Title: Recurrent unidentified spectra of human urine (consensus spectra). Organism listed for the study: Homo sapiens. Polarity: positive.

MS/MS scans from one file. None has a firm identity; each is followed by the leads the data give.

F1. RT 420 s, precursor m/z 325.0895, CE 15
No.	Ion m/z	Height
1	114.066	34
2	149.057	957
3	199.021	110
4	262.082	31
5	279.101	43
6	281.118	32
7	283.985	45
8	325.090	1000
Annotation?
Losses from the precursor: C6H8O6 to 149.057.

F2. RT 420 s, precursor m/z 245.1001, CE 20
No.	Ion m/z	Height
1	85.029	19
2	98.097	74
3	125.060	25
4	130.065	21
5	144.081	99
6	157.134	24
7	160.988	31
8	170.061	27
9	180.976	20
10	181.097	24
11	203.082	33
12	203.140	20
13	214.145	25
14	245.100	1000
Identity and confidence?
Fragments with one fitting formula: 98.097 C6H12N+.

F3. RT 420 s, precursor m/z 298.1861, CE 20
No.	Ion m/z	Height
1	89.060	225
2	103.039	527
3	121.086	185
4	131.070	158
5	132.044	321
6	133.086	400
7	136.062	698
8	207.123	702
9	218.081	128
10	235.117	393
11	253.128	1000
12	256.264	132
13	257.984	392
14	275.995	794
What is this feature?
Losses from the precursor: C2H7N to 253.128, C3H9NO2 to 207.123. Ion formula C12H28NO7+; adduct and structure open. A better scan would help confirm this. (p = 0.98)

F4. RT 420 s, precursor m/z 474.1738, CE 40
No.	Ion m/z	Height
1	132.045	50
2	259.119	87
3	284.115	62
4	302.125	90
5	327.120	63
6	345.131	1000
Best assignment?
Losses from the precursor: C5H7NO3 to 345.131. Peaks explained: 345.131 C15H17N6O4+, 302.125 C14H16N5O3+. Tentatively Folinic acid, Nc1nc(=O)c2c([nH]1)NCC(CNc1ccc(C(=O)NC(CCC(=O)O)C(=O)O)cc1)N2C=O (C20H23N7O7, [M+H]+). (p = 0.58).
Candidates for C20H23N7O7 [M+H]+, with the chance of each: 58% Folinic acid, Nc1nc(=O)c2c([nH]1)NCC(CNc1ccc(C(=O)NC(CCC(=O)O)C(=O)O)cc1)N2C=O; 15% CN1C(=O)c2nc(N)nc(=O)n2CC1CNc1ccc(C(=O)NC(CCC(=O)O)C(=O)O)cc1; 5% 10-Formyltetrahydrofolate, Nc1nc2c(c(=O)[nH]1)NC(CN(C=O)c1ccc(C(=O)NC(CCC(=O)O)C(=O)O)cc1)CN2; 5% Nc1nc(O)c2c(n1)NC(CNc1ccc(C(=O)NC(CCC(=O)O)C(=O)O)cc1)CN2C=O; 17% other

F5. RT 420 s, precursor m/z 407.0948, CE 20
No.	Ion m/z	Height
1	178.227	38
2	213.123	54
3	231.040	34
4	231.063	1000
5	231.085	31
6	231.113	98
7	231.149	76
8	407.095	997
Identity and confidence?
Losses from the precursor: C6H8O6 to 231.063. C17H20NaO10+; most likely C17H20O10 as [M+Na]+. No structure assigned. Another ion of the same compound would help confirm this. (p = 0.89)

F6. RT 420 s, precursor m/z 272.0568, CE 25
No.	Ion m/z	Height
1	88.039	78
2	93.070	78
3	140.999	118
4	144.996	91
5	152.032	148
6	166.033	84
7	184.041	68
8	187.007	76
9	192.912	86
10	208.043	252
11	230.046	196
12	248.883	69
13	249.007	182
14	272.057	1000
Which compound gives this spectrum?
Losses from the precursor: C2H2O to 230.046.

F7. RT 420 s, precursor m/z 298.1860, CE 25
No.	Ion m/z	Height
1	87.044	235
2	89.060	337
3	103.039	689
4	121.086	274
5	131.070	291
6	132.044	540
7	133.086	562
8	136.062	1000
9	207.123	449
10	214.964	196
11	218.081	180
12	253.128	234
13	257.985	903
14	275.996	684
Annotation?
Losses from the precursor: C2H7N to 253.128, C3H9NO2 to 207.123. Ion formula C12H28NO7+; adduct and structure open. A better scan would help confirm this. (p = 0.98)

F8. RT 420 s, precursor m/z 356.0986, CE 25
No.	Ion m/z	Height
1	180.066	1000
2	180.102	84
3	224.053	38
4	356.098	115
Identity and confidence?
Losses from the precursor: C6H8O6 to 180.066. C15H18NO9+; most likely C15H17NO9 as [M+H]+. No structure assigned. (p = 0.85)

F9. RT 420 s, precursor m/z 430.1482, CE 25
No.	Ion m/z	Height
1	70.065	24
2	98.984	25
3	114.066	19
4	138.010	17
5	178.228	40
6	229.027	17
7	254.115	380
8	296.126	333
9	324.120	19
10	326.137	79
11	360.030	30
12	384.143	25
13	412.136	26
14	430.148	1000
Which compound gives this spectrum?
Losses from the precursor: C6H8O6 to 254.115. Peaks explained: 296.126 C16H19NNaO3+, 254.115 C14H17NNaO2+. Tentative composition C20H25NNaO8+. (p = 0.71)

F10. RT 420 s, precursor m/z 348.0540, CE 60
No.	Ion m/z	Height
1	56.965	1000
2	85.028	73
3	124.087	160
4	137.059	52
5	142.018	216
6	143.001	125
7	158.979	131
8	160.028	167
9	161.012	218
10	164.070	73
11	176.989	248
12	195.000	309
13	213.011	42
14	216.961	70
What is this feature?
Fragments with one fitting formula: 124.087 C6H10N3+, 85.028 C4H5O2+.

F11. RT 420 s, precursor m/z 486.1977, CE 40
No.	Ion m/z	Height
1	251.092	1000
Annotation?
Tentative composition C22H32NO11+. (p = 0.66)

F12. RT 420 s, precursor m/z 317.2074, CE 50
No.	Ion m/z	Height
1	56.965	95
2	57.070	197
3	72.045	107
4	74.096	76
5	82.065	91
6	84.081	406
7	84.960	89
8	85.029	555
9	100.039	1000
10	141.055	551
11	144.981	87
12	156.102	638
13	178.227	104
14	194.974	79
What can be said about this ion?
Peaks explained: 156.102 C8H14NO2+, 100.039 C4H6NO2+, 85.029 C4H5O2+. Tentative composition C15H29N2O5+. (p = 0.70).
Candidates for C15H28N2O5 [M+H]+, with the chance of each: 8% CCCCNC(=O)CCC(=O)OC(CC(=O)[O-])C[N+](C)(C)C (in silico); 4% CC(C)(C)NC(=O)CCC(=O)OC(CC(=O)[O-])C[N+](C)(C)C (in silico); 4% CC(C)CNC(=O)CCC(=O)OC(CC(=O)[O-])C[N+](C)(C)C (in silico); 84% other

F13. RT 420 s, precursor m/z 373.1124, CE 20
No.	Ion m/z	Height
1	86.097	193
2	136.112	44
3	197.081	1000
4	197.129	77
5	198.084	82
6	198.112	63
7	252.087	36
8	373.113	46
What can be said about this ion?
Losses from the precursor: C6H8O6 to 197.081. Fragments with one fitting formula: 86.097 C5H12N+.

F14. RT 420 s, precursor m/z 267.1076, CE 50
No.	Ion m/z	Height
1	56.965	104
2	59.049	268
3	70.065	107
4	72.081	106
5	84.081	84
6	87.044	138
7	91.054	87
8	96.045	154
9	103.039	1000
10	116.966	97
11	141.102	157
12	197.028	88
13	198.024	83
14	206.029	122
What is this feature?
Losses from the precursor: C6H12O6 to 87.044. Fragments with one fitting formula: 141.102 C7H13N2O+, 103.039 C4H7O3+, 96.045 C5H6NO+, 87.044 C4H7O2+, 59.049 C3H7O+.

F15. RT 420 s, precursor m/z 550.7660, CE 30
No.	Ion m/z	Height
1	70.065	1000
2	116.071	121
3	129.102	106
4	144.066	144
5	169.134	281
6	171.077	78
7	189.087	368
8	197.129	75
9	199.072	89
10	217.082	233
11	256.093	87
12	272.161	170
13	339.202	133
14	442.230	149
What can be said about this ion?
Fragments with one fitting formula: 169.134 C9H17N2O+, 144.066 C6H10NO3+, 129.102 C6H13N2O+, 116.071 C5H10NO2+, 70.065 C4H8N+.

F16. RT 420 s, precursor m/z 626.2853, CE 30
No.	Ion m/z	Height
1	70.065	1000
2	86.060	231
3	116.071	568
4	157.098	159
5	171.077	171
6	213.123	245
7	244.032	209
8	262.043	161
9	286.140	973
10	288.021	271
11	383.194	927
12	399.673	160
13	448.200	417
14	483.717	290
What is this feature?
Fragments with one fitting formula: 171.077 C7H11N2O3+, 157.098 C7H13N2O2+, 116.071 C5H10NO2+, 86.060 C4H8NO+, 70.065 C4H8N+.

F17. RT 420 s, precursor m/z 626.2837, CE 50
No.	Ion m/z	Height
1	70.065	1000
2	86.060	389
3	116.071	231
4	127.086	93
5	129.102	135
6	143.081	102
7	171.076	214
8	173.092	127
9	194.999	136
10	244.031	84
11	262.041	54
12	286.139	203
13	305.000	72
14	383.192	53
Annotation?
Fragments with one fitting formula: 171.076 C7H11N2O3+, 143.081 C6H11N2O2+, 116.071 C5H10NO2+, 86.060 C4H8NO+, 70.065 C4H8N+.

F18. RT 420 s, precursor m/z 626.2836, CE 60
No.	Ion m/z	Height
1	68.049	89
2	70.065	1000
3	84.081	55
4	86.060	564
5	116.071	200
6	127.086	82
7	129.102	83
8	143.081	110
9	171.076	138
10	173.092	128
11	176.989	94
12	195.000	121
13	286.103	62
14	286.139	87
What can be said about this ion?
Fragments with one fitting formula: 173.092 C7H13N2O3+, 171.076 C7H11N2O3+, 116.071 C5H10NO2+, 86.060 C4H8NO+, 70.065 C4H8N+.

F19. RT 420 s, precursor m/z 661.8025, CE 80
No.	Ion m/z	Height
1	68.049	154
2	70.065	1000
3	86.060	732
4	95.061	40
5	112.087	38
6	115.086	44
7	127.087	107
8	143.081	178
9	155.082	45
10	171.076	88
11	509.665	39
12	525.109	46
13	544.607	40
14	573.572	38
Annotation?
Fragments with one fitting formula: 143.081 C6H11N2O2+, 127.087 C6H11N2O+, 86.060 C4H8NO+, 70.065 C4H8N+, 68.049 C4H6N+.

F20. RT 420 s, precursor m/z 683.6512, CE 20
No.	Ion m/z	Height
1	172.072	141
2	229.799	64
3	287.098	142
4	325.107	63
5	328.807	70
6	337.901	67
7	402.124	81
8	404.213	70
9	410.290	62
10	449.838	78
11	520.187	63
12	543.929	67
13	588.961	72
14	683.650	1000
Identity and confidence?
Fragments with one fitting formula: 172.072 C6H10N3O3+.

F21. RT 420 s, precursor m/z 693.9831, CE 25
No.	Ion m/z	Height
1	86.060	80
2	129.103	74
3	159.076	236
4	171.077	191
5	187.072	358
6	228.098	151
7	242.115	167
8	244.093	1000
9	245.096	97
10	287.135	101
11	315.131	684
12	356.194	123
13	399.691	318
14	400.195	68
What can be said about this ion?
Fragments with one fitting formula: 171.077 C7H11N2O3+, 159.076 C6H11N2O3+, 129.103 C6H13N2O+, 86.060 C4H8NO+.

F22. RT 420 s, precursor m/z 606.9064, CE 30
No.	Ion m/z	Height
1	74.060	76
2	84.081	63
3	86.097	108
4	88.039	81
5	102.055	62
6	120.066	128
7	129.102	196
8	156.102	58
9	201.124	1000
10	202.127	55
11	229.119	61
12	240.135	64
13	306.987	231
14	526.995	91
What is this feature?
Fragments with one fitting formula: 129.102 C6H13N2O+, 120.066 C4H10NO3+, 88.039 C3H6NO2+, 86.097 C5H12N+, 74.060 C3H8NO+.

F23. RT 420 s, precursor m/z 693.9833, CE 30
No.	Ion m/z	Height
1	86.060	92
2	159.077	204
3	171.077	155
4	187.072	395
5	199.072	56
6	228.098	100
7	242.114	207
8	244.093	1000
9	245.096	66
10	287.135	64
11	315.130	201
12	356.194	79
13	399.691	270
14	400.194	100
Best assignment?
Fragments with one fitting formula: 171.077 C7H11N2O3+, 159.077 C6H11N2O3+, 86.060 C4H8NO+.

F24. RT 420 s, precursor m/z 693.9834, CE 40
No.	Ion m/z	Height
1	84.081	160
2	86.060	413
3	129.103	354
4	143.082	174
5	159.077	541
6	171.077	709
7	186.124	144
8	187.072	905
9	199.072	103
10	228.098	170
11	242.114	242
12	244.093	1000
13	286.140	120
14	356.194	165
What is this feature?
Fragments with one fitting formula: 171.077 C7H11N2O3+, 159.077 C6H11N2O3+, 143.082 C6H11N2O2+, 129.103 C6H13N2O+, 86.060 C4H8NO+.

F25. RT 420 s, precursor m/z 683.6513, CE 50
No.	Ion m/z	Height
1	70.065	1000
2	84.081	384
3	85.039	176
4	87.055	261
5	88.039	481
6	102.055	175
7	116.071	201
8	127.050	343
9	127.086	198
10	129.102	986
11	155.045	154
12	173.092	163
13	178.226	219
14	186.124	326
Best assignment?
Fragments with one fitting formula: 129.102 C6H13N2O+, 127.050 C5H7N2O2+, 88.039 C3H6NO2+, 84.081 C5H10N+, 70.065 C4H8N+.

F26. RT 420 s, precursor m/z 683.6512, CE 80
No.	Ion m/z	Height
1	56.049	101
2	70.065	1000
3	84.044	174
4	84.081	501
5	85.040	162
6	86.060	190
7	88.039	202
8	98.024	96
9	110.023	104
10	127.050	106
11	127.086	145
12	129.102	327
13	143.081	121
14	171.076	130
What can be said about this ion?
Fragments with one fitting formula: 129.102 C6H13N2O+, 88.039 C3H6NO2+, 86.060 C4H8NO+, 84.081 C5H10N+, 70.065 C4H8N+.

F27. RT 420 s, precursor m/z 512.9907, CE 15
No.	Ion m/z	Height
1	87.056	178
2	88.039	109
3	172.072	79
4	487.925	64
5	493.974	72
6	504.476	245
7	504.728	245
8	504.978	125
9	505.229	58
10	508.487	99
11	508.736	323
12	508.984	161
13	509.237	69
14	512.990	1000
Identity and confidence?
Fragments with one fitting formula: 172.072 C6H10N3O3+, 88.039 C3H6NO2+, 87.056 C3H7N2O+.

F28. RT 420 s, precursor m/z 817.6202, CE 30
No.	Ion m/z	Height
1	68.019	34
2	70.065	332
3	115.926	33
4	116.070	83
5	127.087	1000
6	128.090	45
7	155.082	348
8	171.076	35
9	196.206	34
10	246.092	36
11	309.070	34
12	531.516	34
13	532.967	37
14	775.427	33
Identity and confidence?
Fragments with one fitting formula: 155.082 C7H11N2O2+, 127.087 C6H11N2O+, 116.070 C5H10NO2+, 70.065 C4H8N+.

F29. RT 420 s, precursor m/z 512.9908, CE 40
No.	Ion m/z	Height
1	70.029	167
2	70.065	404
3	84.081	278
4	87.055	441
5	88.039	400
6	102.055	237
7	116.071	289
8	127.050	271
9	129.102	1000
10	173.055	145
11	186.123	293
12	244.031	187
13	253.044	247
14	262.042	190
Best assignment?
Fragments with one fitting formula: 129.102 C6H13N2O+, 116.071 C5H10NO2+, 88.039 C3H6NO2+, 87.055 C3H7N2O+, 70.065 C4H8N+.
